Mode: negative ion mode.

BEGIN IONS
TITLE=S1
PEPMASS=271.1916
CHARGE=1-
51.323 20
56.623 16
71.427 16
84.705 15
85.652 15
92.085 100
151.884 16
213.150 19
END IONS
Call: Composition C15H27O4-; not identified further. Much of the strong signal is not assigned to this ion. It comes off at 659 s. CE 40.

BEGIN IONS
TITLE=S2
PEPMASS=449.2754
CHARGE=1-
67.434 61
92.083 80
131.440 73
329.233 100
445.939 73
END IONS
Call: Ion formula probably C22H41O9-. Much of the strong signal is not assigned to this ion. It comes off at 659 s. CE 40.

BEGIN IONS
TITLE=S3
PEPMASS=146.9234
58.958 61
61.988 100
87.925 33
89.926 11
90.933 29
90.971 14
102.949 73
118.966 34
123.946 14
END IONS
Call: Likely inorganic or metal-containing ion. The spectrum may be mixed. It comes off at 659 s. CE 40.

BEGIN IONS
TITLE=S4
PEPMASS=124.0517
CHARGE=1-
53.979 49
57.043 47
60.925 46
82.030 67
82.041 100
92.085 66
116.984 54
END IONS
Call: C5H6N3O-; most likely C5H7N3O as [M-H]-. No structure assigned. It comes off at 660 s. CE 40.

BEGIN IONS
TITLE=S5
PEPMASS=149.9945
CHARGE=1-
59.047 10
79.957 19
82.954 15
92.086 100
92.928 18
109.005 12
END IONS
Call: Likely inorganic or metal-containing ion. It comes off at 661 s. CE 40.

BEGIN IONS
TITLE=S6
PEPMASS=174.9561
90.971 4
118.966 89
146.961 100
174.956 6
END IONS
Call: Reads as calcium adduct ion (CaC3H3O6-). It comes off at 661 s. CE 40.

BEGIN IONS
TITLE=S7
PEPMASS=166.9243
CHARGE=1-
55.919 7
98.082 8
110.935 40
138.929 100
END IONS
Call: Likely inorganic or metal-containing ion. It comes off at 662 s. CE 40.

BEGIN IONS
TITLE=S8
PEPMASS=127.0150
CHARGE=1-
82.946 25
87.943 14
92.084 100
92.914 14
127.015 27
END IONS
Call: Ion formula probably C4H3N2O3-. Much of the strong signal is not assigned to this ion. The spectrum may be mixed. It comes off at 664 s. CE 40.

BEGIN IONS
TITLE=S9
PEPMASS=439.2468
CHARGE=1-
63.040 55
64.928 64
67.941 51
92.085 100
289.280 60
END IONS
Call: Composition C21H40ClO7-; not identified further. This ion alone may not settle the call. Much of the strong signal is not assigned to this ion. It comes off at 664 s. CE 40.

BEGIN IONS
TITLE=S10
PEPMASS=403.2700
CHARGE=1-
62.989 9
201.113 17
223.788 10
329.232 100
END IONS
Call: Composition C21H39O7-; not identified further. It comes off at 666 s. CE 40.

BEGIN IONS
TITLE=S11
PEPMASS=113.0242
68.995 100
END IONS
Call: C5H5O3-; most likely C5H6O3 as [M-H]-. No structure assigned. Much of the strong signal is not assigned to this ion. The spectrum may be mixed. It comes off at 667 s. CE 40.

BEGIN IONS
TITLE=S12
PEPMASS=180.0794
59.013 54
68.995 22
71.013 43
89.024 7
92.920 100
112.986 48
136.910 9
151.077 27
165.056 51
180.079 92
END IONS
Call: No confident match or formula. It comes off at 668 s. CE 40.

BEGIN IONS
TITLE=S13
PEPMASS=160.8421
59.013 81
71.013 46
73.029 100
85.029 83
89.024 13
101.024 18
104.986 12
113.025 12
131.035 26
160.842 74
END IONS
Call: Unknown. The spectrum may be mixed. It comes off at 668 s. CE 40.

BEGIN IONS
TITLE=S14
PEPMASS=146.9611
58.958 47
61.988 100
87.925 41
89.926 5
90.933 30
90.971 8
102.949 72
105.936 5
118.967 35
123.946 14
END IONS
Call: Likely inorganic or metal-containing ion. The spectrum may be mixed. It comes off at 669 s. CE 40.

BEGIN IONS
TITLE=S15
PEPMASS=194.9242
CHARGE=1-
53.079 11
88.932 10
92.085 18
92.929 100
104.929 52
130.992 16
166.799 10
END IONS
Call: Likely inorganic or metal-containing ion. It comes off at 669 s. CE 40.

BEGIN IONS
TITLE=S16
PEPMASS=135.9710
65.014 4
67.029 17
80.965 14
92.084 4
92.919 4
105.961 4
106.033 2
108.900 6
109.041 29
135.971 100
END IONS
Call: C2H2NO4S-; most likely C2H3NO4S as [M-H]-. No structure assigned. It comes off at 671 s. CE 40.

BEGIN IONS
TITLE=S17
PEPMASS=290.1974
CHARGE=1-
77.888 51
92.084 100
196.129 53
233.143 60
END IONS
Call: Ion formula probably C14H28NO5-. Much of the strong signal is not assigned to this ion. It comes off at 673 s. CE 40.

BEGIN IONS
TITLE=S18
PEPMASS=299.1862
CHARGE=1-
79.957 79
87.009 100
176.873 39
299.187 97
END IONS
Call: Ion formula probably C16H27O5-. The spectrum may be mixed. It comes off at 673 s. CE 40.

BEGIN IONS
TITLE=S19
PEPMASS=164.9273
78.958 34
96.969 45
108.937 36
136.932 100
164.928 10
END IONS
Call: Likely inorganic or metal-containing ion. It comes off at 673 s. CE 40.

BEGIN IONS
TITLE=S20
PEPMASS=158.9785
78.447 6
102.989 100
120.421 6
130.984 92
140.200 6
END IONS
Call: Reads as magnesium adduct ion (MgC3H3O6-). A better scan would help confirm this. It comes off at 674 s. CE 40.

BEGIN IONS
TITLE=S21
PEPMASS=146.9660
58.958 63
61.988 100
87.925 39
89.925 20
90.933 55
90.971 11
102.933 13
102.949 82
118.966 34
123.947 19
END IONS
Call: Likely inorganic or metal-containing ion. The spectrum may be mixed. It comes off at 676 s. CE 40.

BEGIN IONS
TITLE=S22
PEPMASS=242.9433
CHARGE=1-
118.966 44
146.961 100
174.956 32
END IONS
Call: Likely inorganic or metal-containing ion. It comes off at 676 s. CE 40.

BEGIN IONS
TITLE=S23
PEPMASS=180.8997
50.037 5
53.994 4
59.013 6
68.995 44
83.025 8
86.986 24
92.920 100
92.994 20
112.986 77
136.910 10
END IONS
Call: Likely inorganic or metal-containing ion. The spectrum may be mixed. It comes off at 676 s. CE 40.

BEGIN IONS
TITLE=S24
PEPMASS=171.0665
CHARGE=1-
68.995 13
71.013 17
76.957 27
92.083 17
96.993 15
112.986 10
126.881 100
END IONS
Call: Ion formula probably C8H11O4-. A better scan would help confirm this. Much of the strong signal is not assigned to this ion. The spectrum may be mixed. It comes off at 677 s. CE 40.

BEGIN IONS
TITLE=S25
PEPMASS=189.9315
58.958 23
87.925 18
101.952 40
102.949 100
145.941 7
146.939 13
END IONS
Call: Likely inorganic or metal-containing ion. It comes off at 677 s. CE 40.

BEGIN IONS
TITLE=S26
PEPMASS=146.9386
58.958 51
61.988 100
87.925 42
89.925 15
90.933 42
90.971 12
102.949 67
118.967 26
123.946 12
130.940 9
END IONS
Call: Likely inorganic or metal-containing ion. The spectrum may be mixed. It comes off at 678 s. CE 40.

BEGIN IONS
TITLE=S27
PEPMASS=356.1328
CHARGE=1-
65.883 7
71.013 17 C3H3O2-
81.027 7
92.081 12
96.993 100 C4HO3-
171.067 43 C8H11O4-
326.840 9
END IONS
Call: [M-H+HCOONa]- of C13H23NO6; best candidate, uncertain: CC(C)(C)OC(=O)CC(NC(=O)OC(C)(C)C)C(=O)O. This ion alone may not settle the call. It comes off at 678 s. CE 40.

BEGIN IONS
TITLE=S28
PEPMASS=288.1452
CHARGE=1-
71.013 28 C3H3O2-
96.993 100 C4HO3-
171.067 31 C8H11O4- (*C(CC(=O)OC(C)(C)C)C(=O)O)
END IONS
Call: [M-H]- of C13H23NO6, probably CC(C)(C)OC(=O)CC(NC(=O)OC(C)(C)C)C(=O)O. It comes off at 679 s. CE 40.
Possible structures for C13H23NO6 [M-H]- (probability): CC(C)(C)OC(=O)CC(NC(=O)OC(C)(C)C)C(=O)O: 0.77; Boc-d-asp-otbu, CC(C)(C)OC(=O)NC(CC(=O)O)C(=O)OC(C)(C)C: 0.03; something else: 0.20

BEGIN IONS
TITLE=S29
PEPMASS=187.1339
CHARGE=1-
59.013 100 C2H3O2-
187.134 19 precursor
END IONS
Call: Tentatively 3-Hydroxydecanoic acid, CCCCCCCC(O)CC(=O)O or a related isomer (C10H20O3, [M-H]-). It comes off at 680 s. CE 40.
Possible structures for C10H20O3 [M-H]- (probability): 3-Hydroxydecanoic acid, CCCCCCCC(O)CC(=O)O: 0.43; something else: 0.57

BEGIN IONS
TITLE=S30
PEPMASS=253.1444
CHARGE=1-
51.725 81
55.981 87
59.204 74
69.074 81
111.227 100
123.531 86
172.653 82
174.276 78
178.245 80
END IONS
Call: Composition C14H21O4-; not identified further. A better scan would help confirm this. Much of the strong signal is not assigned to this ion. It comes off at 680 s. CE 40.

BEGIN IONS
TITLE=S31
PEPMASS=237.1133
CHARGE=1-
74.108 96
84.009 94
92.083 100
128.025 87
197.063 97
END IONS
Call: Ion formula probably C13H17O4-. Much of the strong signal is not assigned to this ion. It comes off at 680 s. CE 40.

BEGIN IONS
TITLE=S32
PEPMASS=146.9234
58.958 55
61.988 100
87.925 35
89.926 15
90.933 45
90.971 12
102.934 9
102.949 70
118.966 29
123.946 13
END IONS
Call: Likely inorganic or metal-containing ion. The spectrum may be mixed. It comes off at 681 s. CE 40.

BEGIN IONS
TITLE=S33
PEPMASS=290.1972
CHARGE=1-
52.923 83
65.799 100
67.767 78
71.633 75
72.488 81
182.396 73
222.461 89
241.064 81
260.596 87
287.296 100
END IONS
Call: Ion formula probably C14H28NO5-. Much of the strong signal is not assigned to this ion. It comes off at 684 s. CE 40.

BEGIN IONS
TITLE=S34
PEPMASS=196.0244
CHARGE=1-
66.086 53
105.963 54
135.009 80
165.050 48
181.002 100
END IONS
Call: C8H6NO5-; most likely C8H7NO5 as [M-H]-. No structure assigned. A better scan would help confirm this. It comes off at 685 s. CE 40.
Possible structures for C8H7NO5 [M-H]- (probability): 5-Nitrovanillin, COc1cc(C=O)cc([N+](=O)[O-])c1O: 0.44; (4-hydroxy-3-methoxyphenyl)-nitromethanone, COc1cc(C(=O)[N+](=O)[O-])ccc1O: 0.06; something else: 0.50

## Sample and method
Source: Canis lupus familiaris
Acquired on: Thermo Q Exactive Orbitrap
Sample: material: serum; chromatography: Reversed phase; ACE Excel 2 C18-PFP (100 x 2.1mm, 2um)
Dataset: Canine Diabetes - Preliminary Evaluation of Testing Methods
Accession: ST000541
